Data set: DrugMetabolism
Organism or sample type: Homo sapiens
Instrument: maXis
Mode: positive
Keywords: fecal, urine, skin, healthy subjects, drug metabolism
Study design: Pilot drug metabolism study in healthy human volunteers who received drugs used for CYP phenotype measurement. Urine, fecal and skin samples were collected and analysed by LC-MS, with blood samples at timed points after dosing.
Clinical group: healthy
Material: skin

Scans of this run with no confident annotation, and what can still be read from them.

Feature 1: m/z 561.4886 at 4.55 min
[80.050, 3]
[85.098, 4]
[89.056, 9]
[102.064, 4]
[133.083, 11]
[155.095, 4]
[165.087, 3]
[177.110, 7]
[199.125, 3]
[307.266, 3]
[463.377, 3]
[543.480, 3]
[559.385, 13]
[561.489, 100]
Tentative composition C36H65O4+. A better scan would help confirm this.

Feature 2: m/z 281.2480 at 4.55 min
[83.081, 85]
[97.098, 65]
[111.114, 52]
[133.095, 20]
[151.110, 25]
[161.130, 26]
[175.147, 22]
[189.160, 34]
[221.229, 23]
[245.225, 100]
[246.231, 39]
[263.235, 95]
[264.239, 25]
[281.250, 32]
Ion formula C18H33O2+; adduct and structure open. A better scan would help confirm this. Some main peaks are unassigned, so the spectrum may be mixed.

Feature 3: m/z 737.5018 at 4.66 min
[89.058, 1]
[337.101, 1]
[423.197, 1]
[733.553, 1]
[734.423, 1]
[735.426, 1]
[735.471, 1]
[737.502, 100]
Tentative composition C36H74NaO13+. A better scan would help confirm this.

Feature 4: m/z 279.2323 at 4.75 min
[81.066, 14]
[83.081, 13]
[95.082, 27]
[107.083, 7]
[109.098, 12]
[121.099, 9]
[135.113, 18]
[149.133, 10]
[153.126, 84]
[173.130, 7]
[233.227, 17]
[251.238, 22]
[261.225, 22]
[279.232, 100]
Ion formula C18H31O2+; adduct and structure open. A better scan would help confirm this. (p = 0.98).
Peaks:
121.099: C9H13+
149.133: C11H17+
153.126: C10H17O+
233.227: C17H29+ (CH2O2 lost)
251.238: C17H31O+ (CO lost)
279.232: C18H31O2+ (precursor)

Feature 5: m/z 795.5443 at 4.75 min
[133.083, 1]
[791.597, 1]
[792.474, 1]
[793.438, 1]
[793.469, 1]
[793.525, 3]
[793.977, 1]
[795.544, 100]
Tentative composition C39H80NaO14+. This ion alone may not settle the call.

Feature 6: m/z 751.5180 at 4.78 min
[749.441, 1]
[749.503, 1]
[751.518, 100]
Ion formula C37H76NaO13+; adduct and structure open. This ion alone may not settle the call.

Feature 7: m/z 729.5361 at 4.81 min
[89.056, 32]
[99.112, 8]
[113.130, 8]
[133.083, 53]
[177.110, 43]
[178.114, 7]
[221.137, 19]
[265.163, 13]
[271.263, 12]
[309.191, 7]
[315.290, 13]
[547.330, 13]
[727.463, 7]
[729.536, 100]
Ion formula C37H77O13+; adduct and structure open. (p = 0.96).
Peaks:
177.110: C8H17O4+
221.137: C10H21O5+
265.163: C12H25O6+
271.263: C17H35O2+
309.191: C14H29O7+
315.290: C19H39O3+
547.330: C24H51O13+
729.536: C37H77O13+ (precursor)

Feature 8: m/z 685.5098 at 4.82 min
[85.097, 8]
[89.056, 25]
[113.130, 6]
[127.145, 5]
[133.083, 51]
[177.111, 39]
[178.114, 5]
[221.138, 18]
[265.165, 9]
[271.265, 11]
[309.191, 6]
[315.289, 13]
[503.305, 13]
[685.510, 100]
Ion formula C35H73O12+; adduct and structure open. (p = 0.98).
Peaks:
177.111: C8H17O4+
221.138: C10H21O5+
265.165: C12H25O6+
271.265: C17H35O2+
309.191: C14H29O7+
315.289: C19H39O3+
503.305: C22H47O12+
685.510: C35H73O12+ (precursor)

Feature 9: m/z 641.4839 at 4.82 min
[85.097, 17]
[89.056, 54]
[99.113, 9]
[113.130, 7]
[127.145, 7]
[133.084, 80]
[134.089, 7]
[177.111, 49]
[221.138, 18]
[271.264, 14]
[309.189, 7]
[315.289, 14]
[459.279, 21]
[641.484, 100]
[M+H]+ of C33H68O11; a weak lead is C13-Alcohol-10-ethoxylate, CCCCCCCCCCCCCOCCOCCOCCOCCOCCOCCOCCOCCOCCOCCO or something close to it. (p = 0.51).
Peaks:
133.084: C6H13O3+
177.111: C8H17O4+
221.138: C10H21O5+
271.264: C17H35O2+
309.189: C14H29O7+
315.289: C19H39O3+
459.279: C20H43O11+
641.484: C33H69O11+ (precursor)
Chance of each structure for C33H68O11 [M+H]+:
C13-Alcohol-10-ethoxylate, CCCCCCCCCCCCCOCCOCCOCCOCCOCCOCCOCCOCCOCCOCCO 34%
CC(C)CCCCCCCCCCOCCOCCOCCOCCOCCOCCOCCOCCOCCOCCO 3%
none of these 63%

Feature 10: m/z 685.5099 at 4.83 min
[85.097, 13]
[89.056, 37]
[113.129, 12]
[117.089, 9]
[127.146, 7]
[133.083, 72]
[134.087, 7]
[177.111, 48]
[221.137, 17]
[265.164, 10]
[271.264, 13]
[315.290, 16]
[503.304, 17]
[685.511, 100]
Tentative composition C35H73O12+. A better scan would help confirm this.

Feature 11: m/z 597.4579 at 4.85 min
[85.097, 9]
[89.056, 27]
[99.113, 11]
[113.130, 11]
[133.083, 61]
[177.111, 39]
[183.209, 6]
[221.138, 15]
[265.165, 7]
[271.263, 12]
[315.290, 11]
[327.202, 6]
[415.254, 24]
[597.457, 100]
Ion C31H65O10+, likely [M+H]+ of C31H64O10; structure open.

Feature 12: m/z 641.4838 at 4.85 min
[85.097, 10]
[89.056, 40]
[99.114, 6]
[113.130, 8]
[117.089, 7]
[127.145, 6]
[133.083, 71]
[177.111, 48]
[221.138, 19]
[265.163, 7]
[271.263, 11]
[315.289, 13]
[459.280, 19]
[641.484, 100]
Ion formula C33H69O11+; adduct and structure open.

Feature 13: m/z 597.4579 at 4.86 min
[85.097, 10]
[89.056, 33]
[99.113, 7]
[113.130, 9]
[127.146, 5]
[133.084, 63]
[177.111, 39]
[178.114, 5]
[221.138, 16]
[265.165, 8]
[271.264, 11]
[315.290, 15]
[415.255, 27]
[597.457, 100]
Ion C31H65O10+, likely [M+H]+ of C31H64O10; structure open. (p = 0.85).
Peaks:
133.084: C6H13O3+
177.111: C8H17O4+
221.138: C10H21O5+
265.165: C12H25O6+
271.264: C17H35O2+
315.290: C19H39O3+
415.255: C18H39O10+
597.457: C31H65O10+ (precursor)
Chance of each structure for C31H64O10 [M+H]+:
CCCCCCCCCCCCCOCCOCCOCCOCCOCCOCCOCCOCCOCCO 35%
CCCCCCCCCCC(C)COCCOCCOCCOCCOCCOCCOCCOCCOCCO 4%
CC(C)CCCCCCCCCCOCCOCCOCCOCCOCCOCCOCCOCCOCCO 4%
CCCCCCCC(CCCCC)OCCOCCOCCOCCOCCOCCOCCOCCOCCO 3%
none of these 54%

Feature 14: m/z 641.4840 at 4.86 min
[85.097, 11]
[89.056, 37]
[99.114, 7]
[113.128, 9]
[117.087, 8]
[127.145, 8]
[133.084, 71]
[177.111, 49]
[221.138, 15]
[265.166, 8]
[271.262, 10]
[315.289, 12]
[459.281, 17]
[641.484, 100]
[M+H]+ of C33H68O11; a weak lead is C13-Alcohol-10-ethoxylate, CCCCCCCCCCCCCOCCOCCOCCOCCOCCOCCOCCOCCOCCOCCO or something close to it. (p = 0.51).
Peaks:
133.084: C6H13O3+
177.111: C8H17O4+
221.138: C10H21O5+
265.166: C12H25O6+
271.262: C17H35O2+
315.289: C19H39O3+
459.281: C20H43O11+
641.484: C33H69O11+ (precursor)
Chance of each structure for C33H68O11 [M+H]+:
C13-Alcohol-10-ethoxylate, CCCCCCCCCCCCCOCCOCCOCCOCCOCCOCCOCCOCCOCCOCCO 34%
CC(C)CCCCCCCCCCOCCOCCOCCOCCOCCOCCOCCOCCOCCOCCO 3%
none of these 63%

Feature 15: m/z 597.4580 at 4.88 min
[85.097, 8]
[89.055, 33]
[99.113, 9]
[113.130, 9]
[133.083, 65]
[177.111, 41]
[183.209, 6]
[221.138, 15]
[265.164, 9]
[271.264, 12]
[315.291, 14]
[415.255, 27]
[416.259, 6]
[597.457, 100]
Ion C31H65O10+, likely [M+H]+ of C31H64O10; structure open.

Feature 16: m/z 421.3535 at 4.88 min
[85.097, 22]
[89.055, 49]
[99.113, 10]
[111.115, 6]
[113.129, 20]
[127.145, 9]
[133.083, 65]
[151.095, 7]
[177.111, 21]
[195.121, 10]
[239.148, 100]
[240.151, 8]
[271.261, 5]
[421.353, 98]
Ion formula C23H49O6+; adduct and structure open. A better scan would help confirm this.

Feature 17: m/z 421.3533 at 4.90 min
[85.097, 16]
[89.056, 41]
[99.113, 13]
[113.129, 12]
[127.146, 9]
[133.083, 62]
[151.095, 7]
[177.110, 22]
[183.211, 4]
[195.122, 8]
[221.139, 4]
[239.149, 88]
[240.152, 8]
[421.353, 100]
Ion formula C23H49O6+; adduct and structure open. A better scan would help confirm this.

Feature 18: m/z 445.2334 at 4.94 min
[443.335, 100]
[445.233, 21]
Ion formula C20H39NaO7P+; adduct and structure open. This ion alone may not settle the call. Some main peaks are unassigned, so the spectrum may be mixed.

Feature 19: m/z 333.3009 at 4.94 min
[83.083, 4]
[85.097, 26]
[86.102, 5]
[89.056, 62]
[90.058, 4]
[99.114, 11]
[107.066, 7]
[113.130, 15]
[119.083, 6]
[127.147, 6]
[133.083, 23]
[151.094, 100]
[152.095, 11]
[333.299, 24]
Tentative composition C19H41O4+. A better scan would help confirm this. Some main peaks are unassigned, so the spectrum may be mixed.

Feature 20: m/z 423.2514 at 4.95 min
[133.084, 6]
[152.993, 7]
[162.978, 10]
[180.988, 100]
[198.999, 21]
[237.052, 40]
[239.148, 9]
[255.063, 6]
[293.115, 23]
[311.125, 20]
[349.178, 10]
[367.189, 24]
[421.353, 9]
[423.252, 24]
[M+H]+ of C20H39O7P, probably dibutyl 2-dibutoxyphosphorylbutanedioate, CCCCOC(=O)CC(C(=O)OCCCC)P(=O)(OCCCC)OCCCC. (p = 0.76).
Peaks:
133.084: C6H13O3+
152.993: C3H6O5P+
162.978: C4H4O5P+
180.988: C4H6O6P+
198.999: C4H8O7P+
237.052: C8H14O6P+
255.063: C8H16O7P+
293.115: C12H22O6P+
311.125: C12H24O7P+
349.178: C16H30O6P+ (C4H10O lost)
367.189: C16H32O7P+ (C4H8 lost)
423.252: C20H40O7P+ (precursor)
Chance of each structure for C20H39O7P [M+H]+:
dibutyl 2-dibutoxyphosphorylbutanedioate, CCCCOC(=O)CC(C(=O)OCCCC)P(=O)(OCCCC)OCCCC 76%
none of these 24%

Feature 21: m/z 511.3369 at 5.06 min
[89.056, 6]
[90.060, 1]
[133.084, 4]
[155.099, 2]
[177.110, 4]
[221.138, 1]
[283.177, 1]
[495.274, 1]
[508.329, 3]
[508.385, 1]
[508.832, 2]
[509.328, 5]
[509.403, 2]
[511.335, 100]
Tentative composition C30H48NaO5+. This ion alone may not settle the call.

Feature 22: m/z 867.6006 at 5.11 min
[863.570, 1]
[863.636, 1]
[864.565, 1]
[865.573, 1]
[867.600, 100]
Tentative composition C43H88NaO15+. This ion alone may not settle the call.

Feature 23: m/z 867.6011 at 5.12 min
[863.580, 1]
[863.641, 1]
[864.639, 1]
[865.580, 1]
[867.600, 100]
Tentative composition C43H88NaO15+. This ion alone may not settle the call.

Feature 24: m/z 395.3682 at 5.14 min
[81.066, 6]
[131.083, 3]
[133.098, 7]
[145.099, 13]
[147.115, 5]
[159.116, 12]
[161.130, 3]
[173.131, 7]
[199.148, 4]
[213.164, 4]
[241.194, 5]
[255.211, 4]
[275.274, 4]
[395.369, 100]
Tentative composition C29H47+. Likely class: Steroids and steroid derivatives. (p = 0.88).
Peaks:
147.115: C11H15+
159.116: C12H15+
161.130: C12H17+
173.131: C13H17+
199.148: C15H19+
213.164: C16H21+
241.194: C18H25+
255.211: C19H27+
275.274: C20H35+
395.369: C29H47+ (precursor)
Chance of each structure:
Ikshusterol, CCC(CCC(C)C1CCC2C3C(O)C=C4CC(O)CCC4(C)C3CCC12C)C(C)C as [M+H-2H2O]+ 19%
Stigmast-4-ene-3,6-diol, CCC(CCC(C)C1CCC2C3CC(O)C4=CC(O)CCC4(C)C3CCC12C)C(C)C as [M+H-2H2O]+ 4%
CCC(CCC(C)C1CCC2C3C=CC4=CC=CCC4(C)C3CCC12C)C(C)C as [M+H]+ 4%
none of these 73%

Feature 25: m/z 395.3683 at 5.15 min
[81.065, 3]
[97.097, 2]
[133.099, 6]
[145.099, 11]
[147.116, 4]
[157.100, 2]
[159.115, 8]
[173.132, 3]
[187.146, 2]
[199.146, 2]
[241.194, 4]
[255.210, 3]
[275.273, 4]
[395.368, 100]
Tentative composition C29H47+. (p = 0.88).
Peaks:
133.099: C10H13+
145.099: C11H13+
147.116: C11H15+
157.100: C12H13+
159.115: C12H15+
173.132: C13H17+
187.146: C14H19+
199.146: C15H19+
241.194: C18H25+
255.210: C19H27+
275.273: C20H35+
395.368: C29H47+ (precursor)
Chance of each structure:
Ikshusterol, CCC(CCC(C)C1CCC2C3C(O)C=C4CC(O)CCC4(C)C3CCC12C)C(C)C as [M+H-2H2O]+ 19%
Stigmast-4-ene-3,6-diol, CCC(CCC(C)C1CCC2C3CC(O)C4=CC(O)CCC4(C)C3CCC12C)C(C)C as [M+H-2H2O]+ 4%
CCC(CCC(C)C1CCC2C3C=CC4=CC=CCC4(C)C3CCC12C)C(C)C as [M+H]+ 4%
none of these 73%

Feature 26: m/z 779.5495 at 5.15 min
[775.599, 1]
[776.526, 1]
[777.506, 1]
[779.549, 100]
Tentative composition C46H76NaO8+. A better scan would help confirm this.

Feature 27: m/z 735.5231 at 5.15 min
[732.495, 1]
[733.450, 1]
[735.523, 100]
Tentative composition C37H76NaO12+. This ion alone may not settle the call.

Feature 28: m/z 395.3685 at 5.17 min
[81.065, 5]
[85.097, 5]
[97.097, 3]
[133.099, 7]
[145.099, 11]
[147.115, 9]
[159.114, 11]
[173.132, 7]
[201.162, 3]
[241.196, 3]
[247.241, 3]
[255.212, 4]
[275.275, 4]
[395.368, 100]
Tentative composition C29H47+.

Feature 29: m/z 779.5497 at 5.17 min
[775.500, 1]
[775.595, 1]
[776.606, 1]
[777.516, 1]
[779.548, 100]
Tentative composition C46H76NaO8+. A better scan would help confirm this.
